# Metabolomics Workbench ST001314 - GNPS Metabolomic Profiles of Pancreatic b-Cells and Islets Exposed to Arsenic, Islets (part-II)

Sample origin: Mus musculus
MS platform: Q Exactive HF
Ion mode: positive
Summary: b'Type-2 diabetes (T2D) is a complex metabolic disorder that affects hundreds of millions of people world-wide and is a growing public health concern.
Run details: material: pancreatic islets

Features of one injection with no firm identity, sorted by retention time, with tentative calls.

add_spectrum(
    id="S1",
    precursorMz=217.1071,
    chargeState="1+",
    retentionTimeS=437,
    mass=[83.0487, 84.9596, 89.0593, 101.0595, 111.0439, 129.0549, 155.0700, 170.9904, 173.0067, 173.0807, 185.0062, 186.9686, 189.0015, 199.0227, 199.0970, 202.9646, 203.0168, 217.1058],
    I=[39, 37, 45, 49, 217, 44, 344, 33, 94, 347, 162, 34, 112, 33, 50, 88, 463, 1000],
    assignment=["C5H7O+", "", "C4H9O2+", "C5H9O2+", "C6H7O2+", "C6H9O3+", "C8H11O3+", "", "", "C8H13O4+", "", "", "", "", "C10H15O4+", "", "", "C10H17O5+ precursor"]
)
Tentative composition C10H17O5+. Confidence 0.56.
Chance of each structure: 20% Lactone G (AA-DEG), O=C1CCCCC(=O)OCCOCCO1 as [M+H]+; 13% bis(2-hydroxyethyl) hexanedioate, O=C(CCCCC(=O)OCCO)OCCO as [M+H-H2O]+; 67% not listed

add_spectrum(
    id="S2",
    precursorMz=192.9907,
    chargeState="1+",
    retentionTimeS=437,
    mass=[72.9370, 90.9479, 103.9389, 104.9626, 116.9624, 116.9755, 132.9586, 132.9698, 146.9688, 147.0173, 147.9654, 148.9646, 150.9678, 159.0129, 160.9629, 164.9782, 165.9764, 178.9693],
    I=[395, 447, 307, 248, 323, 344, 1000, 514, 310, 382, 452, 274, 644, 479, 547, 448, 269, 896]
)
Reads as inorganic or metal-containing ion. Confidence 0.80.

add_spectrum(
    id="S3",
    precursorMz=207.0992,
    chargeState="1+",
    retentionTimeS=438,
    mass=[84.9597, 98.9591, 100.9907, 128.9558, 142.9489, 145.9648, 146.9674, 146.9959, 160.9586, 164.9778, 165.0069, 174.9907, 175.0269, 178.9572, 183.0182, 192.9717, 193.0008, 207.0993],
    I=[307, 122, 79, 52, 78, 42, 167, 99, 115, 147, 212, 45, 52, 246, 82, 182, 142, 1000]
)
Composition C10H16NaO3+; not identified further. This ion alone may not settle the call. Some main peaks are unassigned, so the spectrum may be mixed.

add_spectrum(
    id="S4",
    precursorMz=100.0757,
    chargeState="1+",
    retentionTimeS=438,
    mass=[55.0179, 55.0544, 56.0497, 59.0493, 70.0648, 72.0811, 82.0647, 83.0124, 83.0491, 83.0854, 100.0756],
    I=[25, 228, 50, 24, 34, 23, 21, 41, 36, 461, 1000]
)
Composition C5H10NO+; not identified further.

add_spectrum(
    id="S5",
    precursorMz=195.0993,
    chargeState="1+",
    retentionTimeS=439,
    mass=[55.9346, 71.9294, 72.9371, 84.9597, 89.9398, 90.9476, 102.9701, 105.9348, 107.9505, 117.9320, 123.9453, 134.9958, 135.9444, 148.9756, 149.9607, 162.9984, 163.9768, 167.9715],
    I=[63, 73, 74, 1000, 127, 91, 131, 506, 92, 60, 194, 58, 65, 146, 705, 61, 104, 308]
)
Reads as inorganic or metal-containing ion. Confidence 0.80.

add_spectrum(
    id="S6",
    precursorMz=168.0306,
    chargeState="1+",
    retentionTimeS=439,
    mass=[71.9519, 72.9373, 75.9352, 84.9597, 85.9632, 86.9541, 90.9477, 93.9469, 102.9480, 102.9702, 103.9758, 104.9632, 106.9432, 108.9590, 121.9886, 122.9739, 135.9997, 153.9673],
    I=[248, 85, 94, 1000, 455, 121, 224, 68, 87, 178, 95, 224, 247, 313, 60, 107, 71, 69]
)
Reads as inorganic or metal-containing ion. Confidence 0.80.

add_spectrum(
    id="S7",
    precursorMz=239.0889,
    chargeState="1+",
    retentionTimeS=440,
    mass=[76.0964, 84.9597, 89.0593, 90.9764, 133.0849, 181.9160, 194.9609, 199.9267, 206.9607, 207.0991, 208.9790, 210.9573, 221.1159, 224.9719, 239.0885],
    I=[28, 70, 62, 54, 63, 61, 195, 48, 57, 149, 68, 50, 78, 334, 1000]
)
Tentative composition C10H16NaO5+. This spectrum alone may not be enough to confirm it.

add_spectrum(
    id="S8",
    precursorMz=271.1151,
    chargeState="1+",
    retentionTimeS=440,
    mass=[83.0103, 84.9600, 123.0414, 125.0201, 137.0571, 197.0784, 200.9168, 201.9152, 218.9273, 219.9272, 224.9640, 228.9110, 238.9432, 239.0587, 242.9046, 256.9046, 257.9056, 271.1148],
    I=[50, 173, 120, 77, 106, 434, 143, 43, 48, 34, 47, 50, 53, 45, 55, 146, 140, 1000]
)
Tentative composition C11H20NaO6+. This spectrum alone may not be enough to confirm it.

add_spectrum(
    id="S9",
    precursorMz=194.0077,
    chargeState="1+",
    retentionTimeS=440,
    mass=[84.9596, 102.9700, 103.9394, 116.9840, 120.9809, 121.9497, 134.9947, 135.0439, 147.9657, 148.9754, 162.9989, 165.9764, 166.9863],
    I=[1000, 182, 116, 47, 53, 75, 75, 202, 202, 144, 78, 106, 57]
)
Reads as inorganic or metal-containing ion. Confidence 0.80.

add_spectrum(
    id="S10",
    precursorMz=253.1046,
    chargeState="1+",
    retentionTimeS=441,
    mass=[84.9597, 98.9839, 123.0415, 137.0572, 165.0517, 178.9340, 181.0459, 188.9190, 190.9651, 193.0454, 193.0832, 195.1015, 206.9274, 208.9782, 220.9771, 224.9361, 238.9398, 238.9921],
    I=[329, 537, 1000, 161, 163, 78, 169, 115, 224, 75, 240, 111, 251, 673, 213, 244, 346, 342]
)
Reads as inorganic or metal-containing ion. This scan alone may not settle the call. Confidence 0.78.

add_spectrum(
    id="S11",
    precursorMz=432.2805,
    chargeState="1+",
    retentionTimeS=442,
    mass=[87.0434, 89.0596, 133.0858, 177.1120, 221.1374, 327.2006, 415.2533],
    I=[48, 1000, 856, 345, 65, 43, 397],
    assignment=["C4H7O2+", "C4H9O2+ (piece *CCOCCO)", "C6H13O3+ (piece *CCOCCOCCO)", "C8H17O4+ (piece *CCOCCOCCOCCO)", "C10H21O5+ (piece *CCOCCOCCOCCOCCO)", "C14H31O8+ (piece *OCCOCCOCCOCCOCCOCCOCCO)", "C18H39O10+"]
)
[M+NH4]+ of C18H38O10, probably Nonaethylene glycol, OCCOCCOCCOCCOCCOCCOCCOCCOCCO. Likely class: Organooxygen compounds. Confidence 0.88.
Chance of each structure for C18H38O10 [M+NH4]+: 88% Nonaethylene glycol, OCCOCCOCCOCCOCCOCCOCCOCCOCCO; 12% not listed

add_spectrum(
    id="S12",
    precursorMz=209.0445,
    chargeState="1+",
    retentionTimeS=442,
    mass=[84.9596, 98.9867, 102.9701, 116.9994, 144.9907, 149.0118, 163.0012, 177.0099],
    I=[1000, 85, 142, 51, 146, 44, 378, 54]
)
Probably not a sample metabolite as such: calcium adduct ion, CaC5H12N3O2Na+. Confidence 0.66.

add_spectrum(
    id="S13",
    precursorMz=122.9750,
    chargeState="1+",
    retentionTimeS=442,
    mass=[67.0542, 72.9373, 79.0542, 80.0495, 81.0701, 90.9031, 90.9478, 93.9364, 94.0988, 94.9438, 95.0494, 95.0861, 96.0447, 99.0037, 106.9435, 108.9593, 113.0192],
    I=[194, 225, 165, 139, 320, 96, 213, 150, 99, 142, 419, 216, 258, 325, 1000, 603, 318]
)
Precursor loses C2H4 to 94.9438, CH4O to 90.9478.

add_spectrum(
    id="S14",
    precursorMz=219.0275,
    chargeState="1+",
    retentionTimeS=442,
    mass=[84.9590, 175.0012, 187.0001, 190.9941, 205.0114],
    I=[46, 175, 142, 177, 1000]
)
Formula candidates: C5H8N4O4P+ (46% of fragment height). Precursor loses CH4O to 187.0001.

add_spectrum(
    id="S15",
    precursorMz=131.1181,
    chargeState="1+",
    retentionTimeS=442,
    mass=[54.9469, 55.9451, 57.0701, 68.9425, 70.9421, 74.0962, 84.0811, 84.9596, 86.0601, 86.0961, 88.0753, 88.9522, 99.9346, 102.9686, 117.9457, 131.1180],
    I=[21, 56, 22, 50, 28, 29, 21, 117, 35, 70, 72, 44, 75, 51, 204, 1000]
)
Tentative composition C6H15N2O+.

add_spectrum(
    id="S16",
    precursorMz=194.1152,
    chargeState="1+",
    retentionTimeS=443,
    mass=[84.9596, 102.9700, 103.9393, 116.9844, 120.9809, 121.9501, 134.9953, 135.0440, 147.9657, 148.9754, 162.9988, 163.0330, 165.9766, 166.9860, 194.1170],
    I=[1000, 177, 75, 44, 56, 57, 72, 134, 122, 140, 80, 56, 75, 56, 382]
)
Composition C9H17NNaO2+; not identified further. This ion alone may not settle the call. Some main peaks are unassigned, so the spectrum may be mixed.

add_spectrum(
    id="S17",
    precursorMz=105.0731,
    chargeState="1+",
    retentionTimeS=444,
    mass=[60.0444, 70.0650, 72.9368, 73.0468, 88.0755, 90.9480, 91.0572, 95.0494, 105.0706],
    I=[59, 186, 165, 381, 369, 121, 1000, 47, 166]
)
Precursor loses CH4O to 73.0468.

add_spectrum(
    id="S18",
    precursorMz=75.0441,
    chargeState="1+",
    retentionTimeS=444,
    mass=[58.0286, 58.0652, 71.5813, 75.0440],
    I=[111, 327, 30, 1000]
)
Ion C3H7O2+, likely [M+H]+ of C3H6O2; structure open.

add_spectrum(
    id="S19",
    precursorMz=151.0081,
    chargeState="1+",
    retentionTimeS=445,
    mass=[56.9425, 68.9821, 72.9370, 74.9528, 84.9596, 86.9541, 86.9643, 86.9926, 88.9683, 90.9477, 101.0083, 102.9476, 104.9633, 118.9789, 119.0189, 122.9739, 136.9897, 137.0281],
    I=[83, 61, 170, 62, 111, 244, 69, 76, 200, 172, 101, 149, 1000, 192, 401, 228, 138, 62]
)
Reads as inorganic or metal-containing ion. Confidence 0.80.

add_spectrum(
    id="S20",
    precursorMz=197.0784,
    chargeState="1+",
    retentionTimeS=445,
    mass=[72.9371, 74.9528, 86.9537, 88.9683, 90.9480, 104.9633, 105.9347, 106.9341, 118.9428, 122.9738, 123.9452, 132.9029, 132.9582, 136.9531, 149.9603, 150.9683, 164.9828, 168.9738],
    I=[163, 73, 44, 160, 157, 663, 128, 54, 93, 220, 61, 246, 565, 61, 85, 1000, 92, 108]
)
Reads as inorganic or metal-containing ion. Confidence 0.80.

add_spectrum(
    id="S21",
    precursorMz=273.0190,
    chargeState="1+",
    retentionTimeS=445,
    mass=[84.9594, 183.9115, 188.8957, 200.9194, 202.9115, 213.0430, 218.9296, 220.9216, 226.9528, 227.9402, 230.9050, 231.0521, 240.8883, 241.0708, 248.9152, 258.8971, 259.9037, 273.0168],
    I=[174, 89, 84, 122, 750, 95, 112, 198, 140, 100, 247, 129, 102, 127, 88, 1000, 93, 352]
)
Reads as inorganic or metal-containing ion. Confidence 0.80.

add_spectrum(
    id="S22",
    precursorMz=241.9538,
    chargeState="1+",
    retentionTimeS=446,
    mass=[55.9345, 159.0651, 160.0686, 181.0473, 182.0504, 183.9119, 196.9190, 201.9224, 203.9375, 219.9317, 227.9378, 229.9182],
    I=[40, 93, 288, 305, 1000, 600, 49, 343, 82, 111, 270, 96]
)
Reads as inorganic or metal-containing ion. This scan alone may not settle the call. Confidence 0.78.

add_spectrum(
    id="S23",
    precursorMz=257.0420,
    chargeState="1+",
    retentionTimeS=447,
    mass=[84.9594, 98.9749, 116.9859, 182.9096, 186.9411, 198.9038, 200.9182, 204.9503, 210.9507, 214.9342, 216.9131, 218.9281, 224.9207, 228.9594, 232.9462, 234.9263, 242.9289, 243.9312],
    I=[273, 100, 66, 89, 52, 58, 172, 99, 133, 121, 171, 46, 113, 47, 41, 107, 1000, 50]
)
Composition C9H14KO6+; not identified further. This ion alone may not settle the call. Some main peaks are unassigned, so the spectrum may be mixed.

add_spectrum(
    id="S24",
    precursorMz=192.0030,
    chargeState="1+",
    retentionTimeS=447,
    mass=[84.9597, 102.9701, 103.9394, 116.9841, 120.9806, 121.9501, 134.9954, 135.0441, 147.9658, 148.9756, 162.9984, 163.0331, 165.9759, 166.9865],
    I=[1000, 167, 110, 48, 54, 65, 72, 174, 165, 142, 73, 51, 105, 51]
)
Reads as inorganic or metal-containing ion. Confidence 0.80.

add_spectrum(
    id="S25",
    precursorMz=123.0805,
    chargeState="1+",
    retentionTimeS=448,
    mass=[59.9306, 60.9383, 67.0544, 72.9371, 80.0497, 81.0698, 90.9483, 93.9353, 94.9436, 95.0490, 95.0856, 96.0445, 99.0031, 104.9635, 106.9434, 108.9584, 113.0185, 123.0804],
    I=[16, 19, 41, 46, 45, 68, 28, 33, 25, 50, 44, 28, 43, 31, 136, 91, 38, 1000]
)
Ion C8H11O+, likely [M+H]+ of C8H10O; structure open.
